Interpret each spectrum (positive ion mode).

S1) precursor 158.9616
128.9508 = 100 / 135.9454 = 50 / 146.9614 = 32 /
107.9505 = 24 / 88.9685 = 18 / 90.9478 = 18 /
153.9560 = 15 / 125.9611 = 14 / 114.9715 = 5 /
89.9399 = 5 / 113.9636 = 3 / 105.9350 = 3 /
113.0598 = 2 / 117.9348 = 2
Likely inorganic or metal-containing ion. Estimated probability 0.80. Observed at 0.5 min.

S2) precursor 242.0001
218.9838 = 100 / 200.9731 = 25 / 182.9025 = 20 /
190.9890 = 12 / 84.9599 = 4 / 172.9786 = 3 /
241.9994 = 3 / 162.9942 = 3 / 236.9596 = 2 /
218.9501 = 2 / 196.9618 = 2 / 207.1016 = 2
Likely inorganic or metal-containing ion. Estimated probability 0.80. Observed at 0.6 min.

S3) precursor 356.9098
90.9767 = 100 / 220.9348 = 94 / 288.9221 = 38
Likely inorganic or metal-containing ion. A better scan would help confirm this. Estimated probability 0.78. Observed at 0.6 min.

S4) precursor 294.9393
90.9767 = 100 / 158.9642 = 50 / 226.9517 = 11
Likely inorganic or metal-containing ion. Estimated probability 0.80. Observed at 0.6 min.

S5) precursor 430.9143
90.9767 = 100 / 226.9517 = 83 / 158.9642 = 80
Likely salt cluster ion: C6H6O12Na7+. Estimated probability 0.84. Observed at 0.6 min.

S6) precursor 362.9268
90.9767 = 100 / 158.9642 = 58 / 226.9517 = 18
Likely inorganic or metal-containing ion. Estimated probability 0.80. Observed at 0.6 min.

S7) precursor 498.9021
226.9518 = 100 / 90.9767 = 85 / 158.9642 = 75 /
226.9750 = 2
Likely salt cluster ion: C7H3O10F6Na6+. Estimated probability 0.96. Observed at 0.6 min.

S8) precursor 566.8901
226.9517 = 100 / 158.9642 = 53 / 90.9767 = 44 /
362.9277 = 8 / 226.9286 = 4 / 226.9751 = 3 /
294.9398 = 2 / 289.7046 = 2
Likely inorganic or metal-containing ion. Estimated probability 0.80. Observed at 0.6 min.

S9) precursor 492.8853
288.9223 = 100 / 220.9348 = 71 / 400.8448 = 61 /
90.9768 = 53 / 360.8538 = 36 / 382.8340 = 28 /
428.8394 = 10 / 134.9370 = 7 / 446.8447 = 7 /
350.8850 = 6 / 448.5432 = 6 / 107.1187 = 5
Likely inorganic or metal-containing ion. Estimated probability 0.80. Observed at 0.6 min.

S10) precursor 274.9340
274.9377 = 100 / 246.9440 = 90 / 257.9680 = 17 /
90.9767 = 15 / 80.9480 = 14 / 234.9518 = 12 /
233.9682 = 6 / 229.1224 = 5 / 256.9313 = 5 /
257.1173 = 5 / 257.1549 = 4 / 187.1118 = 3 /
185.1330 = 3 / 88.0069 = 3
Likely inorganic or metal-containing ion. Estimated probability 0.80. Observed at 0.6 min.

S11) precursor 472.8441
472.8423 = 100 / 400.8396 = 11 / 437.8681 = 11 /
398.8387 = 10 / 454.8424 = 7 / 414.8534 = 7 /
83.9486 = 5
Likely inorganic or metal-containing ion. Estimated probability 0.65. Observed at 0.6 min.

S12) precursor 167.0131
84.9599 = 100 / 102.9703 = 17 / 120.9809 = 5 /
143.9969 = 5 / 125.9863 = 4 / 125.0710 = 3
Likely inorganic or metal-containing ion. Estimated probability 0.80. Observed at 0.7 min.

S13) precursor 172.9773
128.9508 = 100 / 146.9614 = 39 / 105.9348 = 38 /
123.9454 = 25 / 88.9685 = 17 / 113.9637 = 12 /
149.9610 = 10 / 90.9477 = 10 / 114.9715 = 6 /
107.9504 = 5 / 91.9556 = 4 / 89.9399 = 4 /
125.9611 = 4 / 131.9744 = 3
Likely inorganic or metal-containing ion. Estimated probability 0.80. Observed at 0.9 min.

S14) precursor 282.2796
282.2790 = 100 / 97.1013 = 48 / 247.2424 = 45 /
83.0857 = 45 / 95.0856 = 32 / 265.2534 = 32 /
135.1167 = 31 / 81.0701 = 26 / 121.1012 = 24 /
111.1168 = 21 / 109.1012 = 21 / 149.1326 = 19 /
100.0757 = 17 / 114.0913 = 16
Tentatively the lipid FA 18:1 amide (C18H35NO, [M+H]+). Estimated probability 0.52. Observed at 0.9 min.
Assigned peaks: 81.0701 = C6H9+; 83.0857 = C6H11+; 95.0856 = C7H11+; 97.1013 = C7H13+; 100.0757 = C5H10NO+; 109.1012 = C8H13+; 111.1168 = C8H15+; 114.0913 = C6H12NO+; 121.1012 = C9H13+; 135.1167 = C10H15+; 149.1326 = C11H17+; 247.2424 = C18H31+; 265.2534 = C18H33O+; 282.2790 = C18H36NO+ precursor

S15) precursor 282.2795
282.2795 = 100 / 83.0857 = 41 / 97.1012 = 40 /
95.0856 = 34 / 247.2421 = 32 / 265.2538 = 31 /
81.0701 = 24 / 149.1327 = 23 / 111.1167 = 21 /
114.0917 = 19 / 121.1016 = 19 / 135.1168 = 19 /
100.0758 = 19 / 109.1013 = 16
Tentatively the lipid FA 18:1 amide (C18H35NO, [M+H]+). Estimated probability 0.52. Observed at 1.4 min.
Assigned peaks: 81.0701 = C6H9+; 83.0857 = C6H11+; 95.0856 = C7H11+; 97.1012 = C7H13+; 100.0758 = C5H10NO+; 109.1013 = C8H13+; 111.1167 = C8H15+; 114.0917 = C6H12NO+; 121.1016 = C9H13+; 135.1168 = C10H15+; 149.1327 = C11H17+; 247.2421 = C18H31+; 265.2538 = C18H33O+; 282.2795 = C18H36NO+ precursor

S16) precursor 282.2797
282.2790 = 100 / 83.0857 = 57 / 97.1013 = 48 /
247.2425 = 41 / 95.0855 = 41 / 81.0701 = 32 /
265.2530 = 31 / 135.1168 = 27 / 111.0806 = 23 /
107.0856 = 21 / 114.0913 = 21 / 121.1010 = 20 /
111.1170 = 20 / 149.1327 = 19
Tentatively the lipid FA 18:1 amide (C18H35NO, [M+H]+). Estimated probability 0.52. Observed at 1.9 min.
Assigned peaks: 81.0701 = C6H9+; 83.0857 = C6H11+; 95.0855 = C7H11+; 97.1013 = C7H13+; 107.0856 = C8H11+; 111.0806 = C7H11O+; 111.1170 = C8H15+; 114.0913 = C6H12NO+; 121.1010 = C9H13+; 135.1168 = C10H15+; 149.1327 = C11H17+; 247.2425 = C18H31+; 265.2530 = C18H33O+; 282.2790 = C18H36NO+ precursor

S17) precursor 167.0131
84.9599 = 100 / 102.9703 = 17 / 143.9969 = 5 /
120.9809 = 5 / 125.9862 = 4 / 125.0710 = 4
Likely inorganic or metal-containing ion. Estimated probability 0.80. Observed at 2.9 min.

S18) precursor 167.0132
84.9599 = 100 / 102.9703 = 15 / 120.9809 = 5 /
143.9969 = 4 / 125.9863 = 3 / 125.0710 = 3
Likely inorganic or metal-containing ion. Estimated probability 0.80. Observed at 3.6 min.

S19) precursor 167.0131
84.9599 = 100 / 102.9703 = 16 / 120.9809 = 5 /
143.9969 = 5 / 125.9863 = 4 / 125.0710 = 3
Likely inorganic or metal-containing ion. Estimated probability 0.80. Observed at 4.0 min.

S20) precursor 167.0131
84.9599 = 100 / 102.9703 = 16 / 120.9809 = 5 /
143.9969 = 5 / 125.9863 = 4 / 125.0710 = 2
Likely inorganic or metal-containing ion. Estimated probability 0.80. Observed at 4.8 min.

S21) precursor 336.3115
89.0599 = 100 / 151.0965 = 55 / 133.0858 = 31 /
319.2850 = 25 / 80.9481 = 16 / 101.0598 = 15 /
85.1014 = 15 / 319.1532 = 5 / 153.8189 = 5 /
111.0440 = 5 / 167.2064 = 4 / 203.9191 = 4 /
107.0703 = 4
[M+NH4]+ of C18H38O4; a weak lead is Triethylene Glycol Monododecyl Ether, CCCCCCCCCCCCOCCOCCOCCO or something close to it. Class: Organooxygen compounds. Estimated probability 0.59. Observed at 4.9 min.
Ranked candidates for C18H38O4 [M+NH4]+: Triethylene Glycol Monododecyl Ether, CCCCCCCCCCCCOCCOCCOCCO (0.59); 2-[2-[2-(10-methylundecoxy)ethoxy]ethoxy]ethanol, CC(C)CCCCCCCCCOCCOCCOCCO (0.06); 2-[2-[2-(3-methylundecoxy)ethoxy]ethoxy]ethanol, CCCCCCCCC(C)CCOCCOCCOCCO (0.05); 2-[2-[2-(9-methylundecoxy)ethoxy]ethoxy]ethanol, CCC(C)CCCCCCCCOCCOCCOCCO (0.04); 2-[2-[2-(5-methylundecoxy)ethoxy]ethoxy]ethanol, CCCCCCC(C)CCCCOCCOCCOCCO (0.03); not listed (0.23)
Assigned peaks: 85.1014 = C6H13+; 101.0598 = C5H9O2+; 151.0965 = C6H15O4+; 319.2850 = C18H39O4+

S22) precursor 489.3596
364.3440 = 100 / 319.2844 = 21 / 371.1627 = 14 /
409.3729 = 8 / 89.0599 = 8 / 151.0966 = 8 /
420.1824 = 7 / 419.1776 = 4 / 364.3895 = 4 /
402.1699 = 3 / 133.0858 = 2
Low-mass fragments fit 151.0966 C6H15O4+, 89.0599 C4H9O2+. Observed at 5.2 min.

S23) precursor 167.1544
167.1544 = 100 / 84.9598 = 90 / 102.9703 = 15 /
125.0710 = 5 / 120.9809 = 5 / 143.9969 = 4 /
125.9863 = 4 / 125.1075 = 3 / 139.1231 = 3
Ion formula probably C10H19N2+. The call may need more than this one scan. Some main peaks are unassigned, so the spectrum may be mixed. Observed at 5.2 min.

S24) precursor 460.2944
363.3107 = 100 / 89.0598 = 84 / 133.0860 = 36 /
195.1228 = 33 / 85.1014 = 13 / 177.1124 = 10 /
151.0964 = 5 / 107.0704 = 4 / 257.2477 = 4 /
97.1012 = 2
[M+NH4]+ of C20H42O8S; probably CCCCCCCCCCCCOCCOCCOCCOCCOS(=O)(=O)O or a near isomer. Class: Organic sulfuric acids and derivatives. Estimated probability 0.75. Observed at 5.3 min.
Ranked candidates for C20H42O8S [M+NH4]+: CCCCCCCCCCCCOCCOCCOCCOCCOS(=O)(=O)O (0.75); not listed (0.25)
Assigned peaks: 85.1014 = C6H13+; 89.0598 = C4H9O2+; 107.0704 = C4H11O3+; 133.0860 = C6H13O3+; 151.0964 = C6H15O4+; 177.1124 = C8H17O4+; 195.1228 = C8H19O5+; 257.2477 = C16H33O2+; 363.3107 = C20H43O5+

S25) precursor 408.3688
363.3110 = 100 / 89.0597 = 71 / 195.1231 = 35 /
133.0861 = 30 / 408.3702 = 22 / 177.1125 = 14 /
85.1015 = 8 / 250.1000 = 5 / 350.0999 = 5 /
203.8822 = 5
[M+NH4]+ of C22H46O5; a weak lead is 2-[2-[2-(2-tetradecoxyethoxy)ethoxy]ethoxy]ethanol, CCCCCCCCCCCCCCOCCOCCOCCOCCO or something close to it. Class: Organooxygen compounds. Estimated probability 0.70. Observed at 5.3 min.
Ranked candidates for C22H46O5 [M+NH4]+: 2-[2-[2-(2-tetradecoxyethoxy)ethoxy]ethoxy]ethanol, CCCCCCCCCCCCCCOCCOCCOCCOCCO (0.70); not listed (0.30)
Assigned peaks: 85.1015 = C6H13+; 195.1231 = C8H19O5+; 363.3110 = C20H43O5+; 408.3702 = C22H50NO5+ precursor

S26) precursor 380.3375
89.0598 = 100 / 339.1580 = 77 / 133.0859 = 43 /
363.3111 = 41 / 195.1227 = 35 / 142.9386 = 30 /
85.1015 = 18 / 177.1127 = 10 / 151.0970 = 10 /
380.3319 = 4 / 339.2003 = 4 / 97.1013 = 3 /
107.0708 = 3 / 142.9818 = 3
[M+NH4]+ of C20H42O5; probably 3,6,9,12-Tetraoxatetracosan-1-ol, CCCCCCCCCCCCOCCOCCOCCOCCO or a near isomer. Class: Organooxygen compounds. Estimated probability 0.83. Observed at 5.3 min.
Ranked candidates for C20H42O5 [M+NH4]+: 3,6,9,12-Tetraoxatetracosan-1-ol, CCCCCCCCCCCCOCCOCCOCCOCCO (0.83); not listed (0.17)
Assigned peaks: 85.1015 = C6H13+; 151.0970 = C6H15O4+; 195.1227 = C8H19O5+; 363.3111 = C20H43O5+

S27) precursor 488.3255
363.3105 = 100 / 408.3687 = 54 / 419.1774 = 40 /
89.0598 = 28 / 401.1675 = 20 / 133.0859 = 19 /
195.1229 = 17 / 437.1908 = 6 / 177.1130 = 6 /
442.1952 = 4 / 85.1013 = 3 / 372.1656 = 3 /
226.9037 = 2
[M+NH4]+ of C22H46O8S; a weak lead is CCCCCCCCCCCCCCOCCOCCOCCOCCOS(=O)(=O)O or something close to it. A better scan would help confirm this. Estimated probability 0.69. Observed at 5.3 min.
Ranked candidates for C22H46O8S [M+NH4]+: CCCCCCCCCCCCCCOCCOCCOCCOCCOS(=O)(=O)O (0.69); not listed (0.31)
Assigned peaks: 89.0598 = C4H9O2+; 133.0859 = C6H13O3+; 177.1130 = C8H17O4+; 195.1229 = C8H19O5+; 363.3105 = C20H43O5+

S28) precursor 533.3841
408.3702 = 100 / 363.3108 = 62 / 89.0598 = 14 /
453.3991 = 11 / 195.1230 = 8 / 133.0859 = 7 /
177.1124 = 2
Low-mass fragments fit 133.0859 C6H13O3+, 89.0598 C4H9O2+. Observed at 5.4 min.

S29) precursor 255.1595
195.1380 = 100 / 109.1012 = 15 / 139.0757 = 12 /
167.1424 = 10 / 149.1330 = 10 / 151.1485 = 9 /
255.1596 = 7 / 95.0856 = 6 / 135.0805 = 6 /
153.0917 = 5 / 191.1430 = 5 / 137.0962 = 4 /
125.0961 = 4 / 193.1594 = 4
Likely formula C14H22O4 ([M+H]+, ion C14H23O4+). Estimated probability 0.90. Observed at 5.4 min.
Assigned peaks: 95.0856 = C7H11+; 109.1012 = C8H13+; 125.0961 = C8H13O+; 135.0805 = C9H11O+; 137.0962 = C9H13O+; 139.0757 = C8H11O2+; 149.1330 = C11H17+; 151.1485 = C11H19+; 153.0917 = C9H13O2+; 167.1424 = C11H19O+; 191.1430 = C13H19O+; 193.1594 = C13H21O+; 195.1380 = C12H19O2+; 255.1596 = C14H23O4+ precursor

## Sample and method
Instrument: Q Exactive
Study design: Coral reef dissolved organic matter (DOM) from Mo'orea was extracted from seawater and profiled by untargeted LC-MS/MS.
Run type: blank
Method: Q Exactive LC-MS/MS, PPL extract
Data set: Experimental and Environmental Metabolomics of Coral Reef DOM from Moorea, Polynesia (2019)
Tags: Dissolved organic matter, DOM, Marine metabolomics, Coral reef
